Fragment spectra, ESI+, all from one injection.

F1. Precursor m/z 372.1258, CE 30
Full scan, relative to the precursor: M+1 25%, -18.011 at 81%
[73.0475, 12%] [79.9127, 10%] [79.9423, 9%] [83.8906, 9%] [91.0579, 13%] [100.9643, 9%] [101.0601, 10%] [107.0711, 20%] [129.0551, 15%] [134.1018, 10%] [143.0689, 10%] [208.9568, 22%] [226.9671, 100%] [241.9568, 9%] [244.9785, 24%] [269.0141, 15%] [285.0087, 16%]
Unknown. tR 55.3 min.

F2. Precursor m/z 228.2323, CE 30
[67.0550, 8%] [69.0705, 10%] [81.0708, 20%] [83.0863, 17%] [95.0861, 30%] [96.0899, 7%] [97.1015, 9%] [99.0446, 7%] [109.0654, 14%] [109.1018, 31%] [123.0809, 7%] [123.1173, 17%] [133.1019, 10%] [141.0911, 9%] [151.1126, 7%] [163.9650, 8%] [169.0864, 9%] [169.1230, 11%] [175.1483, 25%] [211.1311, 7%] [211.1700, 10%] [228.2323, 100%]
Ion formula probably C14H30NO+. tR 54.6 min.

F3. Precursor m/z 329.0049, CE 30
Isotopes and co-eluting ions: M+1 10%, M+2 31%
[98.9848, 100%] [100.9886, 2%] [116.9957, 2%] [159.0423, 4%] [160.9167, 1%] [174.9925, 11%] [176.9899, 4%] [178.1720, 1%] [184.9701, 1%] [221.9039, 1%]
Tentative formulas, best first: C7H11ClN4O7P+ 0.10. tR 54.0 min.

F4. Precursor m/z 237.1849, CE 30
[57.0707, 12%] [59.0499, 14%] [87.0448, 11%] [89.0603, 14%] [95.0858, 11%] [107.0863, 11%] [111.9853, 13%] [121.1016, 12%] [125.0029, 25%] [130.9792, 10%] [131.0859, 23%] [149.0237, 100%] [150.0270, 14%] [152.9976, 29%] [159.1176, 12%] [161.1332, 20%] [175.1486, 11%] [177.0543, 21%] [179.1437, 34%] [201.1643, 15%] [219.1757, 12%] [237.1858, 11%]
Ion C15H25O2+, likely [M+H]+ of C15H24O2; structure open. Some main peaks are unassigned, so the spectrum may be mixed. The spectrum may be mixed. tR 52.9 min.

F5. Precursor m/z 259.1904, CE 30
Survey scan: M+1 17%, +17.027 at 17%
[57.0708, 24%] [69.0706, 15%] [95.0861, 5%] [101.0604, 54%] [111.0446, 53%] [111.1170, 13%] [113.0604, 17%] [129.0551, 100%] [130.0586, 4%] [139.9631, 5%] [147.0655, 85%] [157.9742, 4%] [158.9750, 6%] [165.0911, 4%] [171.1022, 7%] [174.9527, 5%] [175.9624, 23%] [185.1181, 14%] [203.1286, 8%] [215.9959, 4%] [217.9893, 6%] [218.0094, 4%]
Ion C14H27O4+, likely [M+H]+ of C14H26O4; structure open. Class: Fatty Acyls. (p = 0.94). tR 53.2 min.
Assigned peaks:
203.1286 C10H19O4+
185.1181 C10H17O3+
171.1022 C9H15O3+
147.0655 C6H11O4+
129.0551 C6H9O3+
113.0604 C6H9O2+
111.1170 C8H15+
111.0446 C6H7O2+
101.0604 C5H9O2+
95.0861 C7H11+
69.0706 C5H9+
57.0708 C4H9+
Chance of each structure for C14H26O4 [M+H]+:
dibutyladipate, CCCCOC(=O)CCCCC(=O)OCCCC, p=30%
Diisobutyl adipate, CC(C)COC(=O)CCCCC(=O)OCC(C)C, p=6%
something else, p=64%

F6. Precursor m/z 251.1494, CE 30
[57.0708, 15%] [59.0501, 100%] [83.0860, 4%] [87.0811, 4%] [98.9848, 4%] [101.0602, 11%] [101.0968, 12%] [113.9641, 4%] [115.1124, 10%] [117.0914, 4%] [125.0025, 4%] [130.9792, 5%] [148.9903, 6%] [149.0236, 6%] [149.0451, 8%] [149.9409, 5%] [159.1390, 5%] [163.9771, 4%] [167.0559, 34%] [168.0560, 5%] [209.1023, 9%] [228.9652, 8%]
Unassigned. The spectrum may be mixed. tR 53.9 min.

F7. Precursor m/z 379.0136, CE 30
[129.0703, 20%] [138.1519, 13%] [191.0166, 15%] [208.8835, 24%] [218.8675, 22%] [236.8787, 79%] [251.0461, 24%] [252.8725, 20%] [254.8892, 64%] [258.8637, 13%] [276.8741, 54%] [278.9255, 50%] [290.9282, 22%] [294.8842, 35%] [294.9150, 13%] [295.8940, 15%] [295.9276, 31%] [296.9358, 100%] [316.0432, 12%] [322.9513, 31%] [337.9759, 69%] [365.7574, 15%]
Likely inorganic or metal-containing ion. (p = 0.80) The spectrum may be mixed. tR 53.7 min.

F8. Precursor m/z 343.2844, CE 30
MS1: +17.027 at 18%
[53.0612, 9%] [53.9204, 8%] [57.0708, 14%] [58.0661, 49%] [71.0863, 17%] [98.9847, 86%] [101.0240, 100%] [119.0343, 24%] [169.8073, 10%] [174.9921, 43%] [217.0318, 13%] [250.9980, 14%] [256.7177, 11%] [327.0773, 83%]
No confident match or formula. tR 54.5 min.

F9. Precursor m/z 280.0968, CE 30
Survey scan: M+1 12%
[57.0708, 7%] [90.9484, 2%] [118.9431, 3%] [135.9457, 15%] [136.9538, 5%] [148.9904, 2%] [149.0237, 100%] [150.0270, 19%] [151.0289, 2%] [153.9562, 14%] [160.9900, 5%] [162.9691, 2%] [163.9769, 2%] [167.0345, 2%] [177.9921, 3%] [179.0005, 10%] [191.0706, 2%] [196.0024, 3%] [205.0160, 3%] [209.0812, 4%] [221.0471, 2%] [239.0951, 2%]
Tentative formulas, best first: C17H14NO3+ 0.48. tR 55.5 min.

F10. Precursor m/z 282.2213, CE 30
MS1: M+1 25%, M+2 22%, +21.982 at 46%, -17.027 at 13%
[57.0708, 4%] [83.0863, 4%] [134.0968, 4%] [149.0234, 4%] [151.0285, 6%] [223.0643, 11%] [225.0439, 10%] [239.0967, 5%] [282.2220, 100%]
Likely siloxane background ion. (p = 0.95). tR 53.3 min.

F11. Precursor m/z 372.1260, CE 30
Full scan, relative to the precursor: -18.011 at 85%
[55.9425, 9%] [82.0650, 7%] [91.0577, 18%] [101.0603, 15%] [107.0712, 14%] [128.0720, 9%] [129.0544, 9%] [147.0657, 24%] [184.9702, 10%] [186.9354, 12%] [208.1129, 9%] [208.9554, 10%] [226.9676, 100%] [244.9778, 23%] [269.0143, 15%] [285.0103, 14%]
Tentative formulas, best first: C14H23NNaO9+ 0.28. tR 55.7 min.

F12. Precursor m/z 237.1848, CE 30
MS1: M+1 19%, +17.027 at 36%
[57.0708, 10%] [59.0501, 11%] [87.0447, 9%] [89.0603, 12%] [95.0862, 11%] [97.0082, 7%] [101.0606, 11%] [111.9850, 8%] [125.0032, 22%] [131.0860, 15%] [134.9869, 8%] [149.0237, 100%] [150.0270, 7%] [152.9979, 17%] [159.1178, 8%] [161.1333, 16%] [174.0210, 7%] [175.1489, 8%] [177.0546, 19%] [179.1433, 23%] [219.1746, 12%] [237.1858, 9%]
Ion C15H25O2+, likely [M+H]+ of C15H24O2; structure open. Some main peaks are unassigned, so the spectrum may be mixed. tR 54.7 min.

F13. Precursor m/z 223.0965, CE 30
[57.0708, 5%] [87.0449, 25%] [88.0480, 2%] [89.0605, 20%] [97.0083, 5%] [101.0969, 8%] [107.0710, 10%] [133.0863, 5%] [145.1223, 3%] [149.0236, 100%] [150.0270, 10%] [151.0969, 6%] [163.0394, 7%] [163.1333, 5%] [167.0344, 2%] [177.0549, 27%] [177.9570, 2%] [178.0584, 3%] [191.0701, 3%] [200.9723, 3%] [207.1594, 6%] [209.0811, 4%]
Likely Diethyl phthalate, CCOC(=O)c1ccccc1C(=O)OCC (C12H14O4, [M+H]+). Class: Benzene and substituted derivatives. (p = 0.85). tR 53.0 min.
Assigned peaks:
177.0549 C10H9O3+
163.0394 C9H7O3+
149.0236 C8H5O3+
107.0710 C4H11O3+
89.0605 C4H9O2+
87.0449 C4H7O2+
57.0708 C4H9+
Chance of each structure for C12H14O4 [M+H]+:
Diethyl phthalate, CCOC(=O)c1ccccc1C(=O)OCC, p=85%
something else, p=15%

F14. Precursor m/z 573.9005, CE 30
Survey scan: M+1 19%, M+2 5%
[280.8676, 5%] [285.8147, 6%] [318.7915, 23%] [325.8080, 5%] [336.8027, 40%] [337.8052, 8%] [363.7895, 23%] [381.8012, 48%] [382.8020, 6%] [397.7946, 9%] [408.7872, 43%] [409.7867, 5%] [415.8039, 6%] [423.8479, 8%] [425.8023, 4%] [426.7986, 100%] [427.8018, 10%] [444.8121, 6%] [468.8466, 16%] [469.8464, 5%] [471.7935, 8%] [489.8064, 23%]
Likely inorganic or metal-containing ion. (p = 0.80). tR 55.7 min.

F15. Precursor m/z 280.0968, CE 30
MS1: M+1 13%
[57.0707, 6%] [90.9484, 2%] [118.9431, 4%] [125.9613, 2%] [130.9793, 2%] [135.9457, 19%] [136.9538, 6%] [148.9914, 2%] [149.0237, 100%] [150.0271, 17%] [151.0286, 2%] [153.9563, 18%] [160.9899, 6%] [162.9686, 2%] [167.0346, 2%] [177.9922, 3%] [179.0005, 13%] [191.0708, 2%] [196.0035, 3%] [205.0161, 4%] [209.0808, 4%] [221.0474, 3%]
Tentative formulas, best first: C17H14NO3+ 0.27. tR 53.8 min.

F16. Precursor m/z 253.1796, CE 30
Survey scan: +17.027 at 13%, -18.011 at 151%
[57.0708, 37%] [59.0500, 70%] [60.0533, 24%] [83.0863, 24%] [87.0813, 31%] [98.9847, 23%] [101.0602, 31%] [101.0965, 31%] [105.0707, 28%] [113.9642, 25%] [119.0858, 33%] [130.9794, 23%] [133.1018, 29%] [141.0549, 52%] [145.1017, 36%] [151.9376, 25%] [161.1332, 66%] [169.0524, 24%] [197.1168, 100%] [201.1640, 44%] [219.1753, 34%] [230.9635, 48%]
Ion C15H25O3+, likely [M+H]+ of C15H24O3; structure open. (p = 0.88). tR 55.5 min.
Assigned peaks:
197.1168 C11H17O3+
161.1332 C12H17+
141.0549 C7H9O3+
133.1018 C10H13+
119.0858 C9H11+
105.0707 C8H9+
101.0965 C6H13O+
101.0602 C5H9O2+
87.0813 C5H11O+
83.0863 C6H11+
59.0500 C3H7O+
57.0708 C4H9+

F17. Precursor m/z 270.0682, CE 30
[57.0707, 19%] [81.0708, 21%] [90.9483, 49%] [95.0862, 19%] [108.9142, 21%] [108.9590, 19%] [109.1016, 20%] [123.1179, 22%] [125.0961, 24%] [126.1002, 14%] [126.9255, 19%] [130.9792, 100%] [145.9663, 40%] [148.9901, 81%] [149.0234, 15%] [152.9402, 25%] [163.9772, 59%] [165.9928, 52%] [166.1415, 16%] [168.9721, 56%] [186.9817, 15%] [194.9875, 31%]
No annotation. tR 53.2 min.

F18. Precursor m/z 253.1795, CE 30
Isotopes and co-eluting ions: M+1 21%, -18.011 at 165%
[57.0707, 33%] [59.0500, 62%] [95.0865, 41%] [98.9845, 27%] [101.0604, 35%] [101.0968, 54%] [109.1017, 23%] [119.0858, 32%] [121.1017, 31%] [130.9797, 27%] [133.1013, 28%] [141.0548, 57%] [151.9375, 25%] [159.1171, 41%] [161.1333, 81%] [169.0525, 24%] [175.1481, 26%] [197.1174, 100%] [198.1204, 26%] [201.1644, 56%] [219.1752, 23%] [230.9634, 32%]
Ion C15H25O3+, likely [M+H]+ of C15H24O3; structure open. (p = 0.89). tR 53.5 min.
Assigned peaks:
197.1174 C11H17O3+
175.1481 C13H19+
161.1333 C12H17+
159.1171 C12H15+
141.0548 C7H9O3+
133.1013 C10H13+
121.1017 C9H13+
119.0858 C9H11+
109.1017 C8H13+
101.0968 C6H13O+
101.0604 C5H9O2+
95.0865 C7H11+
59.0500 C3H7O+
57.0707 C4H9+

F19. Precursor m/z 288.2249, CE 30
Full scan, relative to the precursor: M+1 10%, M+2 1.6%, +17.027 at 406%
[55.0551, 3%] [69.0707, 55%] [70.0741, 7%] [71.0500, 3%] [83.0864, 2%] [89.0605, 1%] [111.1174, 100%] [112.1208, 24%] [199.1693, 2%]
Likely 2,2,4-Trimethyl-1,3-pentadienol diisobutyrate, CC(C)C(=O)OCC(C)(C)C(OC(=O)C(C)C)C(C)C (C16H30O4, [M+H]+). Class: Carboxylic acids and derivatives. The selected precursor is its M+1 isotope peak. (p = 0.87). tR 54.3 min.

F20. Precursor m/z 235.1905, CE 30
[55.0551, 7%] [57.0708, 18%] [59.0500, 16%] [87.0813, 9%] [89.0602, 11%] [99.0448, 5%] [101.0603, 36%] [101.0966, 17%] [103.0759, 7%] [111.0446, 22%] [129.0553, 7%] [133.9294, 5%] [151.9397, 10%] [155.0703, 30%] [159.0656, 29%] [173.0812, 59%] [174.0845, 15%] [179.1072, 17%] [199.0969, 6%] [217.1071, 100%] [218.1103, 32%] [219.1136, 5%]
Not annotated. The spectrum may be mixed. tR 53.6 min.

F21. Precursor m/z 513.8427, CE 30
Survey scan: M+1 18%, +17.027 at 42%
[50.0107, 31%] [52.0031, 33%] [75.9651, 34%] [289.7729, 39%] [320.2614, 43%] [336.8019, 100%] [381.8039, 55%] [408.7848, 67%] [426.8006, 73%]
Likely inorganic or metal-containing ion. (p = 0.65). tR 55.7 min.

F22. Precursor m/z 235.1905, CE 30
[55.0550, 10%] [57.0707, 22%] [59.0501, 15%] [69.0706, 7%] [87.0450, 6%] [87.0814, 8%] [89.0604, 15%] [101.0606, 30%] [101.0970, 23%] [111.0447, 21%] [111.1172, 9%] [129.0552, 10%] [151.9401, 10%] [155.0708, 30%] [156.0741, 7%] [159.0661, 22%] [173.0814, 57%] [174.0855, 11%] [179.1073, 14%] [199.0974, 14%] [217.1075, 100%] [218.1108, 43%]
No annotation. The spectrum may be mixed. tR 54.8 min.

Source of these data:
Species named by the depositors: Reticulitermes speratus
Instrument: Q Exactive
This injection: tissue: Queen food; organism: Reticulitermes speratus; isolate: QF_MT552
